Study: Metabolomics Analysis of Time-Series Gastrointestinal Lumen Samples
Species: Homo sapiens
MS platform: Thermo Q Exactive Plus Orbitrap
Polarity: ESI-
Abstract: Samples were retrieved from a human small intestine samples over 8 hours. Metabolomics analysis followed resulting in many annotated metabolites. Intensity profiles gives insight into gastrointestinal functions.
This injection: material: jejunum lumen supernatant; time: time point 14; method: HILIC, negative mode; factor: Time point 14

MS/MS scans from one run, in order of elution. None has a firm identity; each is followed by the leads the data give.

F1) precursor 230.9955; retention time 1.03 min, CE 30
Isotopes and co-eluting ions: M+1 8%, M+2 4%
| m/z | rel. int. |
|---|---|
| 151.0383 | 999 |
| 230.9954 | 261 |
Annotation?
Ion C8H7O6S-, likely [M-H]- of C8H8O6S; structure open. This scan alone may not settle the call.
Possible structures for C8H8O6S [M-H]- (probability): [(E)-2-(3,4-dihydroxyphenyl)ethenyl] hydrogen sulfate, O=S(=O)(O)OC=Cc1ccc(O)c(O)c1, p=0.10 | 2-(2,3-dihydroxyphenyl)ethenyl hydrogen sulfate, O=S(=O)(O)OC=Cc1cccc(O)c1O, p=0.06 | 2,4-Dihydroxyacetophenone 5-sulfate, CC(=O)c1ccc(O)cc1OS(=O)(=O)O, p=0.04 | not listed, p=0.80
Peaks: 151.0383 = C8H7O3- | 230.9954 = C8H7O6S- (precursor)

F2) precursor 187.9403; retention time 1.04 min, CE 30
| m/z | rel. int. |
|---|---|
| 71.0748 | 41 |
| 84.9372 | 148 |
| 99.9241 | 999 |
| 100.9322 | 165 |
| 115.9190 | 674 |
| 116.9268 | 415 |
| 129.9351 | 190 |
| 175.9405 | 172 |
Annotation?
Likely inorganic or metal-containing ion.

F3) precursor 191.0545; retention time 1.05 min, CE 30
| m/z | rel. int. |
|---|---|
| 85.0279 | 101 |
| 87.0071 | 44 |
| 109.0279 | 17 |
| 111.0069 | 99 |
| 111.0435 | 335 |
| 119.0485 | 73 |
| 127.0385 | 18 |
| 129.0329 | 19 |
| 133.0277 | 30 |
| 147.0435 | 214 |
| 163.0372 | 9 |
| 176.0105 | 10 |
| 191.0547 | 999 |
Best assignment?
[M-H]- of C7H12O6, probably Quinic acid, O=C(O)C1(O)CC(O)C(O)C(O)C1. Class: Organooxygen compounds. This scan alone may not settle the call. The spectrum may be mixed.
Possible structures for C7H12O6 [M-H]- (probability): Quinic acid, O=C(O)C1(O)CC(O)C(O)C(O)C1, p=0.75 | not listed, p=0.25
Peaks: 85.0279 = C4H5O2- | 87.0071 = C3H3O3- | 109.0279 = C6H5O2- | 111.0069 = C5H3O3- | 111.0435 = C6H7O2- | 127.0385 = C6H7O3- | 191.0547 = C7H11O6- (precursor)
